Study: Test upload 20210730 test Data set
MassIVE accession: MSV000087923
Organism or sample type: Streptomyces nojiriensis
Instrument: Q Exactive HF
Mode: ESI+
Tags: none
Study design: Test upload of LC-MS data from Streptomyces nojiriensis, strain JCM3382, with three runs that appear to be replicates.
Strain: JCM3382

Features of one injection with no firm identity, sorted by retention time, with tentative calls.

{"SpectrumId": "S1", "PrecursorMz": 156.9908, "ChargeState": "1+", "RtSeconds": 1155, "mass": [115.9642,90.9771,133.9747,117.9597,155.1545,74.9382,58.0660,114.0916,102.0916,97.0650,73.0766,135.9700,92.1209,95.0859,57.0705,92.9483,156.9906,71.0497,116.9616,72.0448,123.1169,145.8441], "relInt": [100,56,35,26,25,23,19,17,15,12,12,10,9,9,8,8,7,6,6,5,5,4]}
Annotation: Formula: undetermined. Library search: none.

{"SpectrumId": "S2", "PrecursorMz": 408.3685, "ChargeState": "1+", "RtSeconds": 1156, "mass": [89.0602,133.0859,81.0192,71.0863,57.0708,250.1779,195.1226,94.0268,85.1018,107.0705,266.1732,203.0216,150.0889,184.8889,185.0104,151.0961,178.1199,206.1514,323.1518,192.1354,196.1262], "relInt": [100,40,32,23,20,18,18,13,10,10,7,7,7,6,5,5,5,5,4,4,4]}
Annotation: Likely formula C22H46O5 ([M+NH4]+, ion C22H50NO5+). Estimated probability 0.75.
Structure candidates for C22H46O5 [M+NH4]+, most likely first: 0.41 2-[2-[2-(2-tetradecoxyethoxy)ethoxy]ethoxy]ethanol, CCCCCCCCCCCCCCOCCOCCOCCOCCO; 0.59 other

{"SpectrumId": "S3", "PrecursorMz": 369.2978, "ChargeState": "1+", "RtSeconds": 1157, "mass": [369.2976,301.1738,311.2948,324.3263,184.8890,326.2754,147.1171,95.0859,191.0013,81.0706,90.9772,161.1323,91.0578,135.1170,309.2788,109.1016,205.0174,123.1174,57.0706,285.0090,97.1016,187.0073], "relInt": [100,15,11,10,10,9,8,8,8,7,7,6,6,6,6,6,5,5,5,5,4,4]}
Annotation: Small ions: 147.1171 C11H15+, 135.1170 C10H15+, 123.1174 C9H15+, 109.1016 C8H13+, 95.0859 C7H11+. Formula: undetermined. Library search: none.

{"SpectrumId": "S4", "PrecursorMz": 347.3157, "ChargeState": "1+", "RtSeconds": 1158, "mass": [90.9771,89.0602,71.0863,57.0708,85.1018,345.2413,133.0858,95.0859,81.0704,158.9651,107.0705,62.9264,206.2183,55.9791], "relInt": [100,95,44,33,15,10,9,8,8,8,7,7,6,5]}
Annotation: Ion formula probably C20H43O4+. This spectrum alone may not be enough to confirm it. Estimated probability 0.81.
Structure candidates for C20H42O4 [M+H]+, most likely first: 0.11 2-[2-(2-tetradecoxyethoxy)ethoxy]ethanol, CCCCCCCCCCCCCCOCCOCCOCCO; 0.04 CCCCCCCCCCCCOCCOCC(C)OCC(C)O (in silico); 0.85 other

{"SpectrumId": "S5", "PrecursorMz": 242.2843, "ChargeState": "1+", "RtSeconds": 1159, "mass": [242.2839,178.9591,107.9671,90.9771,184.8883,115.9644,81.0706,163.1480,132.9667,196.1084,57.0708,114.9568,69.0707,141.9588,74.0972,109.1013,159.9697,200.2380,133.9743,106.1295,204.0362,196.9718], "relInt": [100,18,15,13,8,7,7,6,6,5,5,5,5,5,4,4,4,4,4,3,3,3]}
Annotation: Mass differences fit C3H6 to 200.2380. Ion formula probably C16H36N+.

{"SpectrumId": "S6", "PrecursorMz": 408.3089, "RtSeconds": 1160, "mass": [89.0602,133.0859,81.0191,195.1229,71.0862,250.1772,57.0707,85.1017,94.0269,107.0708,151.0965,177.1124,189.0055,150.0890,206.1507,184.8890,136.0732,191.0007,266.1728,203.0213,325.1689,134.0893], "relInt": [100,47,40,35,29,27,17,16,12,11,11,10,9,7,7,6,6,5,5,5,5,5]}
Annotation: Ion formula probably C22H43NNaO4+. Estimated probability 0.67.

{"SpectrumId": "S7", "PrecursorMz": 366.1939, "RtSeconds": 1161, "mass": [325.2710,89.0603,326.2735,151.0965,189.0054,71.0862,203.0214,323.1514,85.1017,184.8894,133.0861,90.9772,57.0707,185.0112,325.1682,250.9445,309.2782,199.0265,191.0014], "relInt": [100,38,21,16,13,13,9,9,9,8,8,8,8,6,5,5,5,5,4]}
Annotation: Small ions: 133.0861 C6H13O3+, 89.0603 C4H9O2+, 85.1017 C6H13+. Commonly read as 89.0603 (polyethylene glycol unit), though other structures fit. Formula: undetermined. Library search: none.

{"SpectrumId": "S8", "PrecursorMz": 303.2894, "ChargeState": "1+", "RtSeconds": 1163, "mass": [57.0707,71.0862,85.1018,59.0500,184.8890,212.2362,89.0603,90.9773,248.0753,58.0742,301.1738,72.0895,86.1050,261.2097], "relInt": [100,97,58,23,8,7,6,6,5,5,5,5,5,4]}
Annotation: Tentatively 1-(1-dodecoxypropan-2-yloxy)propan-2-ol, CCCCCCCCCCCCOCC(C)OCC(C)O or a related isomer (C18H38O3, [M+H]+). Likely class: Organooxygen compounds. Estimated probability 0.52.
Structure candidates for C18H38O3 [M+H]+, most likely first: 0.52 1-(1-dodecoxypropan-2-yloxy)propan-2-ol, CCCCCCCCCCCCOCC(C)OCC(C)O; 0.08 2-(2-dodecoxypropoxy)propan-1-ol, CCCCCCCCCCCCOC(C)COC(C)CO; 0.03 2-(2-tetradecoxyethoxy)ethanol, CCCCCCCCCCCCCCOCCOCCO; 0.37 other

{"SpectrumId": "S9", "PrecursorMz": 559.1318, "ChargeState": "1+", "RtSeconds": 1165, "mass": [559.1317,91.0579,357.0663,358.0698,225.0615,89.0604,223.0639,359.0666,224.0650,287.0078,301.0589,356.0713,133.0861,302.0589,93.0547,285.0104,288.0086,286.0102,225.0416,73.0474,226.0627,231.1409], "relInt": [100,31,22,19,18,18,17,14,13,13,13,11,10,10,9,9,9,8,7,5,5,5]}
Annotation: Small ions: 133.0861 C6H13O3+, 93.0547 C3H9O3+, 89.0604 C4H9O2+. Commonly read as 133.0861 (polyethylene glycol unit), 89.0604 (polyethylene glycol unit), though other structures fit. Formula: undetermined. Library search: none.

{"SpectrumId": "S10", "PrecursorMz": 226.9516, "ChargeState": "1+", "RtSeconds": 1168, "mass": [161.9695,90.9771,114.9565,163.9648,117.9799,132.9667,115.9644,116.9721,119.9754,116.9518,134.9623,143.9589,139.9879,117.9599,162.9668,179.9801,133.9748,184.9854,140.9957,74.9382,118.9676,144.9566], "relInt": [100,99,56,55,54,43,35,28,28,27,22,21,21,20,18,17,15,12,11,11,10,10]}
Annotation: Likely inorganic or metal-containing ion. Estimated probability 0.80.

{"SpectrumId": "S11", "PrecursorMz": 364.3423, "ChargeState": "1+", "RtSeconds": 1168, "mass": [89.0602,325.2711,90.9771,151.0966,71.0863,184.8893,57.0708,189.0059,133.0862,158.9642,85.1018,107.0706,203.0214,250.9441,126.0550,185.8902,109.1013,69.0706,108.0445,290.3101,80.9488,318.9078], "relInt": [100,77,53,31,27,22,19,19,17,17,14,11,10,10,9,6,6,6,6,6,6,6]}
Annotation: Likely formula C20H42O4 ([M+NH4]+, ion C20H46NO4+). Estimated probability 0.73.
Structure candidates for C20H42O4 [M+NH4]+, most likely first: 0.48 2-[2-(2-tetradecoxyethoxy)ethoxy]ethanol, CCCCCCCCCCCCCCOCCOCCOCCO; 0.04 1-[2-[2-(2-butoxyethoxy)ethoxy]ethoxy]decane, CCCCCCCCCCOCCOCCOCCOCCCC; 0.48 other

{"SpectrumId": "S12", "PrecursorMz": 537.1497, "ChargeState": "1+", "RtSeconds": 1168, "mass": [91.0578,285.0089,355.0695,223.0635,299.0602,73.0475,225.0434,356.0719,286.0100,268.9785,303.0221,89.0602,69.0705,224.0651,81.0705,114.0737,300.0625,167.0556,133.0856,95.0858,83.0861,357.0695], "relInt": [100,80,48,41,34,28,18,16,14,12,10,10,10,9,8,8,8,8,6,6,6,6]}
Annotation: Likely siloxane background ion. Estimated probability 0.95.

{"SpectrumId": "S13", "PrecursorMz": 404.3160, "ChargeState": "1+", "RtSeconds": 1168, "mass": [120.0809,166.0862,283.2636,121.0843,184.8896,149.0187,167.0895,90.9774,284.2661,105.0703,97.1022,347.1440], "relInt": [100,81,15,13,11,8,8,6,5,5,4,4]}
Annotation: Likely Phe-C16:0, CCCCCCCCCCCCCCCC(=O)NC(Cc1ccccc1)C(=O)O or a close isomer (C25H41NO3, [M+H]+). Likely class: Carboxylic acids and derivatives. Estimated probability 0.87.
Structure candidates for C25H41NO3 [M+H]+, most likely first: 0.87 Phe-C16:0, CCCCCCCCCCCCCCCC(=O)NC(Cc1ccccc1)C(=O)O; 0.13 other

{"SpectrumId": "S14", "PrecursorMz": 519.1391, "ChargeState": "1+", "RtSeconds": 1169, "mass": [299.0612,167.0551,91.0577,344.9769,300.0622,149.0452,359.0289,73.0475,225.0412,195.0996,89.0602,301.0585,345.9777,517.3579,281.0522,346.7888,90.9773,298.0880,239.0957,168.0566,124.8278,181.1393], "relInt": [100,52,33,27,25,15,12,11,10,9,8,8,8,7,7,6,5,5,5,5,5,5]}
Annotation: Likely siloxane background ion. Estimated probability 0.95.

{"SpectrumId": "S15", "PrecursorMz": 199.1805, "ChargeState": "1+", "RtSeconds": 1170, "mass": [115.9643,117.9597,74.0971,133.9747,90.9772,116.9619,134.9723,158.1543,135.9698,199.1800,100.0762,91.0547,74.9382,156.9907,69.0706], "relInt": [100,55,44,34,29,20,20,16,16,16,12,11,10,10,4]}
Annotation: Likely formula C11H22N2O ([M+H]+, ion C11H23N2O+). Much of the strong signal is not assigned to this ion.

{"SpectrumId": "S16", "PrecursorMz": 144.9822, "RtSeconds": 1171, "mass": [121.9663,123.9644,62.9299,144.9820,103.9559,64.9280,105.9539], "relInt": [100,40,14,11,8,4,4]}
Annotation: Likely inorganic or metal-containing ion. Estimated probability 0.80.

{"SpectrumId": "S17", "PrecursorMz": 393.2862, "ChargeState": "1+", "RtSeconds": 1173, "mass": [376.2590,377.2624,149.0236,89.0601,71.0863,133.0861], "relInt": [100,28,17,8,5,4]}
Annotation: Mass differences fit NH3 to 376.2590. Ion formula probably C21H37N4O3+.

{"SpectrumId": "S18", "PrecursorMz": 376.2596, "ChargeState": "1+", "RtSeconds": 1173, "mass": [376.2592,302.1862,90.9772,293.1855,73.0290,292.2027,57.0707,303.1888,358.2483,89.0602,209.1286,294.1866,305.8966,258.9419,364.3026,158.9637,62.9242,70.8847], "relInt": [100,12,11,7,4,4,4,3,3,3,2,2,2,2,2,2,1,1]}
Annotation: Tentatively CC(C)(C)C(=O)Nc1cc(NC(=O)C(C)(C)C)cc(NC(=O)C(C)(C)C)c1 or a related isomer (C21H33N3O3, [M+H]+).

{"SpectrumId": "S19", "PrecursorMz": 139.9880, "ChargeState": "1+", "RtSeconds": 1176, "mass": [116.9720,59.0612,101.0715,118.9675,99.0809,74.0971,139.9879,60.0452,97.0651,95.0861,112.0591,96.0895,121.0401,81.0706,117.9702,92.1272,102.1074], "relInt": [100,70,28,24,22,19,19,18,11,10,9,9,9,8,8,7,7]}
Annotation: Formula: undetermined. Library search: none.

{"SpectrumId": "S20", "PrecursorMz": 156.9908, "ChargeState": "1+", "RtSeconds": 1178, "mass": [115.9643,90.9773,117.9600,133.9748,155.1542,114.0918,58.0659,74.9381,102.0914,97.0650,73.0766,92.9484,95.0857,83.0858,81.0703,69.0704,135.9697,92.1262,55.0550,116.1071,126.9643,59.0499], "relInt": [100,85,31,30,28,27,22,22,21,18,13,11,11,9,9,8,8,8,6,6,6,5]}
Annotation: Formula: undetermined. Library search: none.

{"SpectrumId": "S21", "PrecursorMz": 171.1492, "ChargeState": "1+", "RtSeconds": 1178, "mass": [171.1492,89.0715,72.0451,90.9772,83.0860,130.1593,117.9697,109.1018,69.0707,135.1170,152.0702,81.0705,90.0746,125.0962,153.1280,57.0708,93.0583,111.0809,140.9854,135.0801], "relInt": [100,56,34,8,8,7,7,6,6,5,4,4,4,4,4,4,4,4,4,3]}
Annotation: Tentatively 3-Cyclohexyl-1,1-dimethylurea, CN(C)C(=O)NC1CCCCC1 or a related isomer (C9H18N2O, [M+H]+). Estimated probability 0.54.
Structure candidates for C9H18N2O [M+H]+, most likely first: 0.46 3-Cyclohexyl-1,1-dimethylurea, CN(C)C(=O)NC1CCCCC1; 0.54 other

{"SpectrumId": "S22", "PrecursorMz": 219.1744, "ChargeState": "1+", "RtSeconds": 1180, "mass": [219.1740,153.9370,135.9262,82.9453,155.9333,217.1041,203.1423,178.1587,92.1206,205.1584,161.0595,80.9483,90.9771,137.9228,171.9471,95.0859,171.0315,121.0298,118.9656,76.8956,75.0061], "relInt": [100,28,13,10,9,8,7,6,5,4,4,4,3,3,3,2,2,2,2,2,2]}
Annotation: Ion formula probably C15H23O+. This spectrum alone may not be enough to confirm it.
